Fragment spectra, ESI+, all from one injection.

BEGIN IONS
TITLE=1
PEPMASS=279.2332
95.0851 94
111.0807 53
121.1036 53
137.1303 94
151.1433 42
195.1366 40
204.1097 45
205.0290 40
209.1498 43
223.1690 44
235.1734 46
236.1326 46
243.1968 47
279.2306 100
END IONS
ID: Tentative composition C18H31O2+. Much of the strong signal is not assigned to this ion. RT 6.0 min.

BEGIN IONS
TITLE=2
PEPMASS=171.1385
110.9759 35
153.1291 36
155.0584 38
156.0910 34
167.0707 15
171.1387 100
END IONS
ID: Tentative composition C10H19O2+. RT 7.6 min.

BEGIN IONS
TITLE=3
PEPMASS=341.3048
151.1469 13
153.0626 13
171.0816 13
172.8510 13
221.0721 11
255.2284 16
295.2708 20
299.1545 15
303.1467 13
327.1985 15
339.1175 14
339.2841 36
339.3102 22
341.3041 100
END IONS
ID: Tentative composition C21H41O3+. Another ion of the same compound would help confirm this. Much of the strong signal is not assigned to this ion. RT 8.0 min.

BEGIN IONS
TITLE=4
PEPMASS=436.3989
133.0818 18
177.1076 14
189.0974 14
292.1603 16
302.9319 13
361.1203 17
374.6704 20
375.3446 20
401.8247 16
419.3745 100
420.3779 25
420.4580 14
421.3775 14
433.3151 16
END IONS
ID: Tentative composition C24H54NO5+. This scan alone may not settle the call. Much of the strong signal is not assigned to this ion. RT 8.2 min.

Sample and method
Organism or sample type: Homo sapiens
Instrument: maXis
Study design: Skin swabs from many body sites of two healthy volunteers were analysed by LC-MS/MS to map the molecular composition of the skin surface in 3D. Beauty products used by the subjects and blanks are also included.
Preparation in this study: Moist swabs (50% ethanol), extracted in ethanol-water (1:1); reverse-phase C18 LC, ESI positive, Bruker maXis Impact MS/MS.
Method: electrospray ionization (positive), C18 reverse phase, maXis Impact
Extract: ethanol-water (1:1)
Clinical group: healthy
Material: skin swab
Data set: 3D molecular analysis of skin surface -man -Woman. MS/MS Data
